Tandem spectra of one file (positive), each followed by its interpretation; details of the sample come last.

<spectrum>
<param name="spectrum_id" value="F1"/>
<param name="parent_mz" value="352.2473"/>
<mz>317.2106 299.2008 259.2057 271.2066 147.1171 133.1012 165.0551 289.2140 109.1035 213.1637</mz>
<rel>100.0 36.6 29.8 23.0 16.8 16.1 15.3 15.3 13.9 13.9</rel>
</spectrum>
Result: C20H34NO4+; most likely C20H30O4 as [M+NH4]+. No structure assigned. Estimated probability 0.90. tR 3.9 min.
Peak assignments: 317.2106 = C20H29O3+ loss of H2O + NH3 | 299.2008 = C20H27O2+ loss of 2 H2O + NH3 | 289.2140 = C19H29O2+ loss of CH5NO2 | 259.2057 = C18H27O+ loss of C2H7NO3

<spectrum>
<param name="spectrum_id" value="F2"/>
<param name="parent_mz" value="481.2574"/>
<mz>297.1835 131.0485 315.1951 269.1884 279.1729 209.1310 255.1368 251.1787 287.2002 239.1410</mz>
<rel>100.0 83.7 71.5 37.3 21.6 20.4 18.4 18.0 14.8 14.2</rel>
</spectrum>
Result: Tentatively jolkinol A, CC1CC2(OC(=O)C=Cc3ccccc3)C(=O)C(CO)=CC3C(CCC4(C)OC4C2C1O)C3(C)C or a related isomer (C29H36O6, [M+H]+). Estimated probability 0.50. tR 3.5 min.
Candidates for C29H36O6 [M+H]+, with the chance of each: jolkinol A, CC1CC2(OC(=O)C=Cc3ccccc3)C(=O)C(CO)=CC3C(CCC4(C)OC4C2C1O)C3(C)C: 18% | not listed: 82%
Peak assignments: 315.1951 = C20H27O3+ | 297.1835 = C20H25O2+ | 287.2002 = C19H27O2+ | 279.1729 = C20H23O+ | 269.1884 = C19H25O+ | 255.1368 = C17H19O2+ | 251.1787 = C19H23+ | 239.1410 = C17H19O+ | 209.1310 = C16H17+ | 131.0485 = C9H7O+

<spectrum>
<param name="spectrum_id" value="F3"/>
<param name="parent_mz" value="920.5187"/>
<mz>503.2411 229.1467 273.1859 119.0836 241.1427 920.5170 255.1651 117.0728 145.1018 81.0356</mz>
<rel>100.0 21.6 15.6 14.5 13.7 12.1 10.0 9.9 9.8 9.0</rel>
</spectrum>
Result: Unassigned. tR 3.6 min.

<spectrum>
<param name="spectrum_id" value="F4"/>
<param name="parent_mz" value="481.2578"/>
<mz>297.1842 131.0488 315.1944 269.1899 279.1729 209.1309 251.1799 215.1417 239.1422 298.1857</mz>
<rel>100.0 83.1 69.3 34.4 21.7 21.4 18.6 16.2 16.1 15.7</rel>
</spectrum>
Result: Tentatively jolkinol A, CC1CC2(OC(=O)C=Cc3ccccc3)C(=O)C(CO)=CC3C(CCC4(C)OC4C2C1O)C3(C)C or a related isomer (C29H36O6, [M+H]+). Estimated probability 0.50. tR 3.6 min.
Candidates for C29H36O6 [M+H]+, with the chance of each: jolkinol A, CC1CC2(OC(=O)C=Cc3ccccc3)C(=O)C(CO)=CC3C(CCC4(C)OC4C2C1O)C3(C)C: 18% | not listed: 82%
Peak assignments: 315.1944 = C20H27O3+ | 297.1842 = C20H25O2+ | 279.1729 = C20H23O+ | 269.1899 = C19H25O+ | 239.1422 = C17H19O+ | 215.1417 = C15H19O+ | 209.1309 = C16H17+ | 131.0488 = C9H7O+

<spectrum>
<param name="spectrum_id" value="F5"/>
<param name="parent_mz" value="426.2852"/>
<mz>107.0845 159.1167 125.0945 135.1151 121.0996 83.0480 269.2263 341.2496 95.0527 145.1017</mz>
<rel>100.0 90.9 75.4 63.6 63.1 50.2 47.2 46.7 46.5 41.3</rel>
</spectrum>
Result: Ion formula probably C23H40NO6+. This scan alone may not settle the call. tR 3.7 min.

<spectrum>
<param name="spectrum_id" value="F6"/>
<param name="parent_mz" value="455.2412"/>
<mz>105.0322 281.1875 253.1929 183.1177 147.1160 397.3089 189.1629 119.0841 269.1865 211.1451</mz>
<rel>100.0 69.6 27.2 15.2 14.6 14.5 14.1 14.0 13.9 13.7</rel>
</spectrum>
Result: Ion formula probably C27H35O6+. Estimated probability 0.84. tR 4.2 min.
Peak assignments: 281.1875 = C20H25O+ | 253.1929 = C19H25+ | 189.1629 = C14H21+ | 147.1160 = C11H15+ | 119.0841 = C9H11+ | 105.0322 = C7H5O+

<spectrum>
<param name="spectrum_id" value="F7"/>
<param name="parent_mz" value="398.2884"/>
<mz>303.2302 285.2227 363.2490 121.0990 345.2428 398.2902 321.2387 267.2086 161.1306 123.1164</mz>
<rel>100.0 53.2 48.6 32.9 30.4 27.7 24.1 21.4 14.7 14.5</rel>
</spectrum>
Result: Precursor loses H2O + NH3 to 363.2490. By mass alone: 123.1164 C9H15+. tR 3.5 min.

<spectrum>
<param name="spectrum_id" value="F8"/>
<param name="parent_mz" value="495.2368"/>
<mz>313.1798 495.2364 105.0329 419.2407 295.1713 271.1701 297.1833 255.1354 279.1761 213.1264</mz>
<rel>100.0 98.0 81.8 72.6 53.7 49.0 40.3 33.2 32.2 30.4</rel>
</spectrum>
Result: Unassigned. tR 4.1 min.

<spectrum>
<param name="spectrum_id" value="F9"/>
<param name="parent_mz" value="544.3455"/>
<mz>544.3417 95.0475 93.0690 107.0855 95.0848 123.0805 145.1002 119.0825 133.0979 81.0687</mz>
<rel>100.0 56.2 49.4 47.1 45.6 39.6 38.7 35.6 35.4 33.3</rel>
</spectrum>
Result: Ion formula probably C28H50NO9+. Estimated probability 0.81. tR 3.8 min.
Peak assignments: 544.3417 = precursor | 145.1002 = C11H13+ | 123.0805 = C8H11O+ | 107.0855 = C8H11+ | 95.0848 = C7H11+ | 93.0690 = C7H9+ | 81.0687 = C6H9+

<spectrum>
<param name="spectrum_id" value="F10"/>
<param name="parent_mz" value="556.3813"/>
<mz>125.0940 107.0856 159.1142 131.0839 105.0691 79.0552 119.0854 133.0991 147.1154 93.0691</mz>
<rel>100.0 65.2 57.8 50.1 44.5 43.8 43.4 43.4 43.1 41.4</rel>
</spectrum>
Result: Ion formula C30H54NO8+; adduct and structure open. Another ion of the same compound would help confirm this. tR 3.9 min.

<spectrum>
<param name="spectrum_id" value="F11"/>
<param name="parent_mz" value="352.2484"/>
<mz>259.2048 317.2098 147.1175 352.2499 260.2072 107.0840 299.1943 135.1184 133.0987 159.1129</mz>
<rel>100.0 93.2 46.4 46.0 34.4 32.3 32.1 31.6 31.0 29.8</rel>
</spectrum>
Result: Ion formula probably C20H34NO4+. tR 3.7 min.

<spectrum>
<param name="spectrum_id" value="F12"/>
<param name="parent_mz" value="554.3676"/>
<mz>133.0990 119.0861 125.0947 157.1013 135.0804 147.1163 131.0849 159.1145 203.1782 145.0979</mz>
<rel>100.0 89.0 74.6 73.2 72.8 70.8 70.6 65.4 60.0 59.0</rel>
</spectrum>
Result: C30H52NO8+; most likely C30H48O8 as [M+NH4]+. No structure assigned. tR 4.2 min.

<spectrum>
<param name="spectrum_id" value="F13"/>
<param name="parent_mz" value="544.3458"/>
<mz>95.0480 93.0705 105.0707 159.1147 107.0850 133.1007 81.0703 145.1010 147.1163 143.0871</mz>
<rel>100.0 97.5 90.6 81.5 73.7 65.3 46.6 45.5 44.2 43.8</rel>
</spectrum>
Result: Ion formula probably C28H50NO9+. tR 3.6 min.

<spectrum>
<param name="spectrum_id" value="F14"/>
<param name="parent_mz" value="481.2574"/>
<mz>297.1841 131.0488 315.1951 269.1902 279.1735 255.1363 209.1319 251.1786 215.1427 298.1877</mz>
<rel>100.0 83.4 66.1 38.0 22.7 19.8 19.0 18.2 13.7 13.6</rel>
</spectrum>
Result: Tentatively jolkinol A, CC1CC2(OC(=O)C=Cc3ccccc3)C(=O)C(CO)=CC3C(CCC4(C)OC4C2C1O)C3(C)C or a related isomer (C29H36O6, [M+H]+). Estimated probability 0.50. tR 3.6 min.
Candidates for C29H36O6 [M+H]+, with the chance of each: jolkinol A, CC1CC2(OC(=O)C=Cc3ccccc3)C(=O)C(CO)=CC3C(CCC4(C)OC4C2C1O)C3(C)C: 18% | not listed: 82%
Peak assignments: 315.1951 = C20H27O3+ | 297.1841 = C20H25O2+ | 279.1735 = C20H23O+ | 269.1902 = C19H25O+ | 255.1363 = C17H19O2+ | 251.1786 = C19H23+ | 215.1427 = C15H19O+ | 209.1319 = C16H17+ | 131.0488 = C9H7O+

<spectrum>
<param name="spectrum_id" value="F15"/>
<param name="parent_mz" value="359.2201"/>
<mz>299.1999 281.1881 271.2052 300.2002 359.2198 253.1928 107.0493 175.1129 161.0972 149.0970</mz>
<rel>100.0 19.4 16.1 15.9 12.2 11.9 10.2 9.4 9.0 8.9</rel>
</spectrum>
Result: C22H31O4+; most likely C22H30O4 as [M+H]+. No structure assigned. Estimated probability 0.80. tR 4.0 min.
Peak assignments: 359.2198 = precursor | 299.1999 = C20H27O2+ loss of C2H4O2 | 281.1881 = C20H25O+ loss of C2H6O3 | 271.2052 = C19H27O+ loss of C3H4O3 | 253.1928 = C19H25+ | 107.0493 = C7H7O+

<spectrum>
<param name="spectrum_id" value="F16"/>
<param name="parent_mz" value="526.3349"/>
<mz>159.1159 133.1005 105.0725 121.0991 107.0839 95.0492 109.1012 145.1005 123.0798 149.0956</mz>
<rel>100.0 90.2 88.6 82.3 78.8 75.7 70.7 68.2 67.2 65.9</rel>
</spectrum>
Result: Ion formula probably C28H48NO8+. Estimated probability 0.50. tR 4.0 min.
Peak assignments: 159.1159 = C12H15+ | 149.0956 = C10H13O+ | 145.1005 = C11H13+ | 123.0798 = C8H11O+ | 109.1012 = C8H13+ | 107.0839 = C8H11+ | 95.0492 = C6H7O+

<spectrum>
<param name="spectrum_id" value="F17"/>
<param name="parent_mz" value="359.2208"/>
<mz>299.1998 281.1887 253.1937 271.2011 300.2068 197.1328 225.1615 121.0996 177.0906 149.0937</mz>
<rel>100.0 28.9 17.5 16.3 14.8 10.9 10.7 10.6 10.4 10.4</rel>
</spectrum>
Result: C22H31O4+; most likely C22H30O4 as [M+H]+. No structure assigned. Estimated probability 0.80. tR 3.7 min.
Peak assignments: 300.2068 = C20H28O2+• | 299.1998 = C20H27O2+ loss of C2H4O2 | 281.1887 = C20H25O+ loss of C2H6O3 | 253.1937 = C19H25+ | 225.1615 = C17H21+ | 177.0906 = C11H13O2+

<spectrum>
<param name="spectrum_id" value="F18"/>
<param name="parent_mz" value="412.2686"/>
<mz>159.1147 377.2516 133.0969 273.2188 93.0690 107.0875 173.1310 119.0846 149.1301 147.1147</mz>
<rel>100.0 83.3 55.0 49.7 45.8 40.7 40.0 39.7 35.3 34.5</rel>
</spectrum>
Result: C22H38NO6+; most likely C22H37NO6 as [M+H]+. No structure assigned. Much of the strong signal is not assigned to this ion. tR 3.8 min.

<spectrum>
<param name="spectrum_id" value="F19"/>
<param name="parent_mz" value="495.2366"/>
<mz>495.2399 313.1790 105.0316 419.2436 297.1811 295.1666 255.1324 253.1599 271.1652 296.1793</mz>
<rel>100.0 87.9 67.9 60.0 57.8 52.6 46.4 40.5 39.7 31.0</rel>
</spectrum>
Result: Unassigned. tR 4.0 min.

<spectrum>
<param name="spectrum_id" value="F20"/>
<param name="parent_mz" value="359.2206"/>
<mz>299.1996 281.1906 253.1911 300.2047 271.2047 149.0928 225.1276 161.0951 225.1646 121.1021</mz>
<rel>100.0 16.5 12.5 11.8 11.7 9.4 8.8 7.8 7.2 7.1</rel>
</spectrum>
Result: Precursor loses C2H4O2 to 299.1996. tR 3.4 min.

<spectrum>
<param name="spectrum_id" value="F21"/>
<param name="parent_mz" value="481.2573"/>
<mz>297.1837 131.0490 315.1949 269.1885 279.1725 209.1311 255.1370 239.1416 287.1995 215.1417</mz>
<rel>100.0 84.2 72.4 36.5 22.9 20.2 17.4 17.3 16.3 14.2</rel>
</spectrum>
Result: Tentatively jolkinol A, CC1CC2(OC(=O)C=Cc3ccccc3)C(=O)C(CO)=CC3C(CCC4(C)OC4C2C1O)C3(C)C or a related isomer (C29H36O6, [M+H]+). Estimated probability 0.50. tR 3.5 min.
Candidates for C29H36O6 [M+H]+, with the chance of each: jolkinol A, CC1CC2(OC(=O)C=Cc3ccccc3)C(=O)C(CO)=CC3C(CCC4(C)OC4C2C1O)C3(C)C: 18% | not listed: 82%
Peak assignments: 315.1949 = C20H27O3+ | 297.1837 = C20H25O2+ | 287.1995 = C19H27O2+ | 279.1725 = C20H23O+ | 269.1885 = C19H25O+ | 255.1370 = C17H19O2+ | 239.1416 = C17H19O+ | 215.1417 = C15H19O+ | 209.1311 = C16H17+ | 131.0490 = C9H7O+

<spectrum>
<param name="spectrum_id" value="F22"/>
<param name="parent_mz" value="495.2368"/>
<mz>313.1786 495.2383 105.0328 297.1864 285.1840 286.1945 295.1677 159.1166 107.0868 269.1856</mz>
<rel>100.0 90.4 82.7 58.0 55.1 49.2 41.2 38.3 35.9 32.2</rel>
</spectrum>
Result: Ion formula probably C29H35O7+. tR 3.7 min.

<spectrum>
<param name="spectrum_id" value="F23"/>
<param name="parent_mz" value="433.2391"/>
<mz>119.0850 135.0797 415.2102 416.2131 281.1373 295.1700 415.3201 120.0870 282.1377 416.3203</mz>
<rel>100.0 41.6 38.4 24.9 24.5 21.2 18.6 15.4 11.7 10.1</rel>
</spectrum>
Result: Precursor loses NH3 to 416.2131. By mass alone: 119.0850 C9H11+. tR 3.5 min.

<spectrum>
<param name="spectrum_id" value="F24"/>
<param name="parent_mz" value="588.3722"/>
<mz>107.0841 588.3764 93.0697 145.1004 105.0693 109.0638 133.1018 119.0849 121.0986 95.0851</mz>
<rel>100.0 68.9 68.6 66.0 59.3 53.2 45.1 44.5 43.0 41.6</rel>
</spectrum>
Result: By mass alone: 145.1004 C11H13+, 119.0849 C9H11+, 105.0693 C8H9+, 95.0851 C7H11+, 93.0697 C7H9+. tR 4.2 min.

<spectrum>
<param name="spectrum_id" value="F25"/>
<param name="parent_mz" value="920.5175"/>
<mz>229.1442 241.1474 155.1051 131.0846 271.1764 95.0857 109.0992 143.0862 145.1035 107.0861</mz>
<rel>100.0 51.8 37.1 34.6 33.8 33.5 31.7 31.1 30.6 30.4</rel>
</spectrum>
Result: By mass alone: 131.0846 C10H11+, 95.0857 C7H11+. tR 3.8 min.

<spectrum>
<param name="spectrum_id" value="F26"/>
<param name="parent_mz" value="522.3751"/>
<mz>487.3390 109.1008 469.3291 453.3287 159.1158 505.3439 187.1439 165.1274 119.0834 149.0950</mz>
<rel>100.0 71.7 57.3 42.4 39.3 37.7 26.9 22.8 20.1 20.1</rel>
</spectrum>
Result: Ion formula probably C30H52NO6+. tR 3.7 min.

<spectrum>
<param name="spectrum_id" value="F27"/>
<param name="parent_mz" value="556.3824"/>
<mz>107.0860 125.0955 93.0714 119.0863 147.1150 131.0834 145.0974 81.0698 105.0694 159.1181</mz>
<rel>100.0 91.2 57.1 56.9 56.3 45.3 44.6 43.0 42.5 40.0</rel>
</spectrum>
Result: Ion formula probably C30H54NO8+. Another ion of the same compound would help confirm this. tR 3.6 min.

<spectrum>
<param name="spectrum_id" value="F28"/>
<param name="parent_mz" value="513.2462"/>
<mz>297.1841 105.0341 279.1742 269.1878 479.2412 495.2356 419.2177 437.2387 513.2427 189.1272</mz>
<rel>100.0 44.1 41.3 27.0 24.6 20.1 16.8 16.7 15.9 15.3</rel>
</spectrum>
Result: C29H37O8+; most likely C29H36O8 as [M+H]+. No structure assigned. Estimated probability 0.83. tR 3.8 min.
Peak assignments: 513.2427 = precursor | 495.2356 = C29H35O7+ loss of H2O | 419.2177 = C27H31O4+ loss of C2H6O4 | 297.1841 = C20H25O2+ | 279.1742 = C20H23O+ | 269.1878 = C19H25O+ | 189.1272 = C13H17O+

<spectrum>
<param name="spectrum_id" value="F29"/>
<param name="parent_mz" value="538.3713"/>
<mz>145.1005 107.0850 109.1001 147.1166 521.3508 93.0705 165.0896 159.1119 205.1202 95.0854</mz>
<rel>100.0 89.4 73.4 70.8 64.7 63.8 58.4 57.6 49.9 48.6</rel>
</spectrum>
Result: Ion formula C30H52NO7+; adduct and structure open. This scan alone may not settle the call. tR 4.0 min.

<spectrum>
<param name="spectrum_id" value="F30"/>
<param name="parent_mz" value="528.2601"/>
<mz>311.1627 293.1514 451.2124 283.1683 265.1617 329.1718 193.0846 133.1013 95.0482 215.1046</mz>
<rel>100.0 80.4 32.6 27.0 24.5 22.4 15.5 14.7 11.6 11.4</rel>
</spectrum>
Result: Ion formula probably C29H38NO8+. This scan alone may not settle the call. Estimated probability 0.76. tR 3.6 min.
Peak assignments: 329.1718 = C20H25O4+ | 311.1627 = C20H23O3+ | 293.1514 = C20H21O2+ | 283.1683 = C19H23O2+ | 265.1617 = C12H25O6+ | 215.1046 = C14H15O2+ | 193.0846 = C11H13O3+ | 95.0482 = C6H7O+

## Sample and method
Organism: Euphorbia lathyris
MS platform: Maxis II q-TOF
Preparation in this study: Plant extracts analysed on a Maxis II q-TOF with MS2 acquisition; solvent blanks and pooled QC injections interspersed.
Title: Various plant parts
Keywords: Euphorbia, LC-MS
